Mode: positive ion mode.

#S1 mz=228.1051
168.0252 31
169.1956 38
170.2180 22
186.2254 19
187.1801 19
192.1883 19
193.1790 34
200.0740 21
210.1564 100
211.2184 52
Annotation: Precursor loses C2H4 to 200.0740. Eluted at 0.5 min.

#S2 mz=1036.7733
97.1010 7 C7H13+
111.1166 6 C8H15+
113.1332 2
117.0907 20 C6H13O2+
131.0704 6 C6H11O3+
133.0858 100 C6H13O3+
141.1644 2
161.1172 2
175.0970 5 C8H15O4+
177.1120 27 C8H17O4+
Annotation: C52H110NO18+; most likely C52H106O18 as [M+NH4]+. No structure assigned. (p = 0.77). Eluted at 10.8 min.
Chance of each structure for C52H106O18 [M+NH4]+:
  CCCCCCCCCCCCCCCCCCOCCOCCOCCOCCOCCOCCOCCOCCOCCOCCOCCOCCOCCOCCOCCOCCOCCO (0.48)
  not listed (0.52)

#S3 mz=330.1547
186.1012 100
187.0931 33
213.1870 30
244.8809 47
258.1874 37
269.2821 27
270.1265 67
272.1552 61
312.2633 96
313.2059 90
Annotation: Unknown. Eluted at 11.4 min.

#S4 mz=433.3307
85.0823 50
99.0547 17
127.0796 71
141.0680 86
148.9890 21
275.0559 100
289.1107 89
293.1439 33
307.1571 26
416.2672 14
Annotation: Best ion formula, uncertain: C27H45O4+. Much of the strong signal is not assigned to this ion. Eluted at 19.2 min.

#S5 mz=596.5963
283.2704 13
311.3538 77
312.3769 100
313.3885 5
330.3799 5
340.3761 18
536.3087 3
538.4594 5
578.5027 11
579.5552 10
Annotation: Ion formula C38H78NO3+; adduct and structure open. A better scan would help confirm this. Eluted at 25.5 min.

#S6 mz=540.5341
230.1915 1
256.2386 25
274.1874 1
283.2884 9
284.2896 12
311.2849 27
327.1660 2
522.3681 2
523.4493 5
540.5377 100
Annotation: Best ion formula, uncertain: C34H70NO3+. Eluted at 23.6 min.

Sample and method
Acquired on: LTQ Velos ETD
Study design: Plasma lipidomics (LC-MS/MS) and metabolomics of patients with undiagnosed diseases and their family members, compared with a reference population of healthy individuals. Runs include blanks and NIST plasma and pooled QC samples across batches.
Method: LC-MS/MS lipidomics, positive mode
Run type: blank
Data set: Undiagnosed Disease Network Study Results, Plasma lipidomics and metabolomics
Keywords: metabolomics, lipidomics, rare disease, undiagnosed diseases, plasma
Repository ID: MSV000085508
